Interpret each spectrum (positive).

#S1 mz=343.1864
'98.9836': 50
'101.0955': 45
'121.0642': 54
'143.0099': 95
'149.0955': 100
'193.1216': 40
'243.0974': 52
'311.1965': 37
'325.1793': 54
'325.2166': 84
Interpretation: Tentatively bis(2-butoxyethyl) 2-hydroxyethyl phosphate, CCCCOCCOP(=O)(OCCO)OCCOCCCC or a related isomer (C14H31O7P, [M+H]+). (p = 0.50). Retention 7.3 min.
Possible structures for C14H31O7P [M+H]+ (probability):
bis(2-butoxyethyl) 2-hydroxyethyl phosphate, CCCCOCCOP(=O)(OCCO)OCCOCCCC, p=32%
not listed, p=68%

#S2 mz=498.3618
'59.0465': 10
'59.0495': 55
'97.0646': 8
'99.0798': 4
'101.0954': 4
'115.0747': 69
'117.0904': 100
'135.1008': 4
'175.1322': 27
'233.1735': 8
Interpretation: Fragment formulas: 117.0904 C6H13O2+, 115.0747 C6H11O2+, 59.0495 C3H7O+. Ion C24H52NO9+, likely [M+NH4]+ of C24H48O9; structure open. (p = 0.85). Retention 7.4 min.

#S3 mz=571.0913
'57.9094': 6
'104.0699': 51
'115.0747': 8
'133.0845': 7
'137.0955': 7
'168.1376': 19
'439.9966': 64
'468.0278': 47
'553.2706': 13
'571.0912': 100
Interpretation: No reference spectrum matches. No formula scored well. By mass alone: 168.1376 C10H18NO+, 137.0955 C9H13O+, 115.0747 C6H11O2+, 104.0699 C4H10NO2+. Retention 7.4 min.

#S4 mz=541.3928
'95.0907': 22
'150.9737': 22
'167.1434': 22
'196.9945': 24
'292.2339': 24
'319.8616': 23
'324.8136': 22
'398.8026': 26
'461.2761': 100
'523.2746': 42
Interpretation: Ion formula C27H57O10+; adduct and structure open. A better scan would help confirm this. Retention 7.7 min.

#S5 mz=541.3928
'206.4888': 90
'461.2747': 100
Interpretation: Ion formula C27H57O10+; adduct and structure open. A better scan would help confirm this. Retention 7.7 min.

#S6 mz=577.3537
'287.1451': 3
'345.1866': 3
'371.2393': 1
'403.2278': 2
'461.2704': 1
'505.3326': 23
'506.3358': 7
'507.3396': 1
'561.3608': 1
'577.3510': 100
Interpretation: Ion C27H54NaO11+, likely [M+Na]+ of C27H54O11; structure open. A better scan would help confirm this. (p = 0.81). Retention 7.7 min.
Possible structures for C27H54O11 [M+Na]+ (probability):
CC(O)COC(C)COC(C)COC(C)COC(C)COC(C)COC(C)COC(C)COCCC(=O)O, p=23%
CCCCCCCCOCCOCCOCCOCCOCCOCCOCCOCCOCCC(=O)O, p=22%
not listed, p=55%

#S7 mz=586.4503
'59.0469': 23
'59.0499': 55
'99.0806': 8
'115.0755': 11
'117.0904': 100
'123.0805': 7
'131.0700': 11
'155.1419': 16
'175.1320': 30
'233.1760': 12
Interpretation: Ion C29H64NO10+, likely [M+NH4]+ of C29H60O10; structure open. (p = 0.70). Retention 7.8 min.
Possible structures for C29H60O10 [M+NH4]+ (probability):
CCOCC(C)OCC(C)OCC(C)OCC(C)OCC(C)OCC(C)OCC(C)OCC(C)OCC(C)O, p=7%
CCOC(C)COC(C)COC(C)COC(C)COC(C)COC(C)COC(C)COC(C)COC(C)CO, p=7%
not listed, p=86%

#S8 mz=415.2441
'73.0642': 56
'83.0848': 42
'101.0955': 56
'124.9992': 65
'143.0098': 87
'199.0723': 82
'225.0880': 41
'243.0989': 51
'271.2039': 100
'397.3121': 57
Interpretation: Ion formula C18H40O8P+; adduct and structure open. Class: Organic phosphoric acids and derivatives. (p = 0.99). Retention 7.9 min.

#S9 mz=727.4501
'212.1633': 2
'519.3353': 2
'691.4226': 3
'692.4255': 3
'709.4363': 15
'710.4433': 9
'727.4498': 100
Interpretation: Ion C41H63N2O9+, likely [M+H]+ of C41H62N2O9; structure open. Retention 7.9 min.

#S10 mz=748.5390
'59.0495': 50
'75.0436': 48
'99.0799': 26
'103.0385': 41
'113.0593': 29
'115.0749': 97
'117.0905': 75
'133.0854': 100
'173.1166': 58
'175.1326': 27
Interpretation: Ion C36H78NO14+, likely [M+NH4]+ of C36H74O14; structure open. (p = 0.78). Retention 8.0 min.

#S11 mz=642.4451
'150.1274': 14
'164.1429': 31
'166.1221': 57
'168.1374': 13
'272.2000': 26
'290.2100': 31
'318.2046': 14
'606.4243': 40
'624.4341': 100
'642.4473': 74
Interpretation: Best ion formula, uncertain: C37H60N3O6+. (p = 0.80). Retention 8.1 min.

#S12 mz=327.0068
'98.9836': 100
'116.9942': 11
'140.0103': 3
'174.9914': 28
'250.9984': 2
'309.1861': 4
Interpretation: Best ion formula, uncertain: C9H19Cl3O4P+. (p = 0.88). Retention 8.1 min.
Possible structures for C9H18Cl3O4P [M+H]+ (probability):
Tris(1-chloro-2-propyl)phosphate, CC(CCl)OP(=O)(OC(C)CCl)OC(C)CCl, p=30%
Tris(2-chloropropyl) phosphate, CC(Cl)COP(=O)(OCC(C)Cl)OCC(C)Cl, p=4%
not listed, p=66%

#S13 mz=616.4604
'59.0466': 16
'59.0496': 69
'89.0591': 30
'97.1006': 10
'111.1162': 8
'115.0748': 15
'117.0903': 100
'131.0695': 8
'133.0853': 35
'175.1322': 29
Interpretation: [M+NH4]+ of C30H62O11; best candidate, uncertain: PPG (10), CC(O)COC(C)COC(C)COC(C)COC(C)COC(C)COC(C)COC(C)COC(C)COC(C)CO. (p = 0.62). Retention 8.2 min.
Possible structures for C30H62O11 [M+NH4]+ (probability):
PPG (10), CC(O)COC(C)COC(C)COC(C)COC(C)COC(C)COC(C)COC(C)COC(C)COC(C)CO, p=62%
CC(O)COC(C)COC(C)COC(C)COC(C)COCC(C)OCC(C)OCC(C)OCC(C)OCC(C)O, p=7%
not listed, p=31%

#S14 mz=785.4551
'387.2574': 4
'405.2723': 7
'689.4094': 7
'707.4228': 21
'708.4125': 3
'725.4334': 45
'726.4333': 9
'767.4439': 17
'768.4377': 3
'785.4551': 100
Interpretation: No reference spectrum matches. No formula scored well. Mass differences fit H2O to 767.4439, C2H4O2 to 725.4334. Retention 8.2 min.

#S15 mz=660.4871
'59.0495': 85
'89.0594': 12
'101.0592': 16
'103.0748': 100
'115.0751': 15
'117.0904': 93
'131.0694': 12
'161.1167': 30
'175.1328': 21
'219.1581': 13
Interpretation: Fragment formulas: 175.1328 C9H19O3+, 161.1167 C8H17O3+, 117.0904 C6H13O2+, 103.0748 C5H11O2+, 101.0592 C5H9O2+, 59.0495 C3H7O+. Ion C32H70NO12+, likely [M+NH4]+ of C32H66O12; structure open. Class: Organooxygen compounds. (p = 0.82). Retention 8.3 min.

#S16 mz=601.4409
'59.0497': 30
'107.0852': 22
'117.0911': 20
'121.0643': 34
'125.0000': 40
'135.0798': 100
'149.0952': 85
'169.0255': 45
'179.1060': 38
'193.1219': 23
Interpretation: Tentatively PPG (10), CC(O)COC(C)COC(C)COC(C)COC(C)COC(C)COC(C)COC(C)COC(C)COC(C)CO or a related isomer (C30H62O11, [M+H]+). What was isolated is the M+2 isotope of that ion. (p = 0.51). Retention 8.4 min.

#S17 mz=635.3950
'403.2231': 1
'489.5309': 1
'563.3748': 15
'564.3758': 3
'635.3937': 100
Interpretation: Ion C30H60NaO12+, likely [M+Na]+ of C30H60O12; structure open. Another ion of the same compound would help confirm this. (p = 0.73). Retention 8.4 min.

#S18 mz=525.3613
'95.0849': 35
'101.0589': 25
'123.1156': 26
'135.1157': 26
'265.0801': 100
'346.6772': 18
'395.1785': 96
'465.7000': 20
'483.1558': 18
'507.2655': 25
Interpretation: Best ion formula, uncertain: C26H53O10+. Another ion of the same compound would help confirm this. Retention 8.5 min.

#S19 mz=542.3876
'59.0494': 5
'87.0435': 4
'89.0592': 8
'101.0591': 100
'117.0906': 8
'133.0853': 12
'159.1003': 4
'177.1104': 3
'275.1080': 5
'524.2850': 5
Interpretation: Ion C26H56NO10+, likely [M+NH4]+ of C26H52O10; structure open. (p = 0.80). Retention 8.6 min.
Possible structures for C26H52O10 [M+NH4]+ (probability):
CC(=O)OCC(C)OCC(C)OCC(C)OCC(C)OCC(C)OCC(C)OCC(C)OCC(C)O (in silico), p=15%
CC(=O)OCCCOCCCOCCCOCCCOCCCOCCCOCCCOCCCO, p=9%
CC(=O)OC(C)COC(C)COC(C)COC(C)COC(C)COC(C)COC(C)COC(C)CO (in silico), p=3%
not listed, p=73%

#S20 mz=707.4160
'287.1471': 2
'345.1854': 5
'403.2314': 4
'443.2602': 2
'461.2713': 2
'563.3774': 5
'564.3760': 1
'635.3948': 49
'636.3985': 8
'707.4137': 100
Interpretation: Ion C33H64NaO14+, likely [M+Na]+ of C33H64O14; structure open. Another ion of the same compound would help confirm this. (p = 0.82). Retention 8.6 min.

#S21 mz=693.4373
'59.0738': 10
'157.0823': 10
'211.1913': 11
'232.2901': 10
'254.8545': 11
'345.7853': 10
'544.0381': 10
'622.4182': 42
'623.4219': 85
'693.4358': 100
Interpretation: Ion formula C33H66NaO13+; adduct and structure open. Another ion of the same compound would help confirm this. Much of the strong signal is not assigned to this ion. Retention 8.6 min.

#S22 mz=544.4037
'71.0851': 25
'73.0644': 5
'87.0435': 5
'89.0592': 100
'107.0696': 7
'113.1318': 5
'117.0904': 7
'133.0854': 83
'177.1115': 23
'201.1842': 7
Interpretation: [M+NH4]+ of C26H54O10; best candidate, uncertain: CCCCCCCCOCCOCCOCCOCCOCCOCCOCCOCCOCCO. (p = 0.57). Retention 8.6 min.
Possible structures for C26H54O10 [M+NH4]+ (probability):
CCCCCCCCOCCOCCOCCOCCOCCOCCOCCOCCOCCO, p=57%
CCCCC(CC)COCCOCCOCCOCCOCCOCCOCCOCCOCCO, p=7%
not listed, p=36%

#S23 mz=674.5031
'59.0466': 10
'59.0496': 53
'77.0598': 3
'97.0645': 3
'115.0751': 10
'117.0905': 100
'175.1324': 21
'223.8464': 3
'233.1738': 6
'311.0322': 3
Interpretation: Likely PPG (11), CC(O)COC(C)COC(C)COC(C)COC(C)COC(C)COC(C)COC(C)COC(C)COC(C)COC(C)CO (C33H68O12, [M+NH4]+). (p = 0.88). Retention 8.7 min.
Possible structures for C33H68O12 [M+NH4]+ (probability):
PPG (11), CC(O)COC(C)COC(C)COC(C)COC(C)COC(C)COC(C)COC(C)COC(C)COC(C)COC(C)CO, p=88%
not listed, p=12%

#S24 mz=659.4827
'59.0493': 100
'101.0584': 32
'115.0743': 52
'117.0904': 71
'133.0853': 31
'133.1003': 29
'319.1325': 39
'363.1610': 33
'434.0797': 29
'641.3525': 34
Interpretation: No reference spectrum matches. No formula scored well. By mass alone: 133.1003 C10H13+, 133.0853 C6H13O3+, 117.0904 C6H13O2+, 59.0493 C3H7O+. Often a marker: 133.0853 (polyethylene glycol unit); isomers are possible. Retention 8.7 min.

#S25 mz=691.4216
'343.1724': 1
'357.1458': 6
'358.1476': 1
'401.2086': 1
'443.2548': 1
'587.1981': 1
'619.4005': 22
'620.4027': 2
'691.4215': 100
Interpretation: Ion C33H64NaO13+, likely [M+Na]+ of C33H64O13; structure open. Another ion of the same compound would help confirm this. (p = 0.78). Retention 8.8 min.

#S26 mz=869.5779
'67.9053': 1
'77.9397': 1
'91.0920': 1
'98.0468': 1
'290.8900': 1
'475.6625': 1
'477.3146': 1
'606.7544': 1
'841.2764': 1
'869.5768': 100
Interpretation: Best ion formula, uncertain: C42H86NaO16+. Another ion of the same compound would help confirm this. Retention 8.8 min.

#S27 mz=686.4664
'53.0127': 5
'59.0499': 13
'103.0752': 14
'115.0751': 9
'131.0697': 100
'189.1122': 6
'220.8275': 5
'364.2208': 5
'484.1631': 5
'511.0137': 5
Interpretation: Ion C33H68NO13+, likely [M+NH4]+ of C33H64O13; structure open. (p = 0.79). Retention 8.8 min.

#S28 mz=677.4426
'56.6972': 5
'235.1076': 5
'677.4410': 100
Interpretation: Ion formula C33H66NaO12+; adduct and structure open. Another ion of the same compound would help confirm this. Retention 8.9 min.

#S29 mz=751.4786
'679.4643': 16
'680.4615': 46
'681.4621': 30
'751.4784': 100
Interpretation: Best ion formula, uncertain: C44H68N2O6P+. A better scan would help confirm this. Retention 8.9 min.

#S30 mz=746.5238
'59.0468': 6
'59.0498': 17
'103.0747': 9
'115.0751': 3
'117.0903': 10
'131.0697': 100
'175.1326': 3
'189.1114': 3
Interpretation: Ion C36H76NO14+, likely [M+NH4]+ of C36H72O14; structure open. (p = 0.73). Retention 9.0 min.
Possible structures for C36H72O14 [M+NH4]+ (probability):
CC(O)COC(C)COC(C)COC(C)COC(C)COC(C)COC(C)COC(C)COC(C)COC(C)COC(C)COC(C)C(=O)O (in silico), p=10%
CC(O)COC(C)COC(C)COC(C)COC(C)COC(C)COC(C)COC(C)COC(C)COC(C)COC(C)COCCC(=O)O, p=5%
not listed, p=85%

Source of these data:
Source given for the study: environmental samples
Instrument: LTQ Orbitrap Elite
Material: sea spray aerosol on filter
Project: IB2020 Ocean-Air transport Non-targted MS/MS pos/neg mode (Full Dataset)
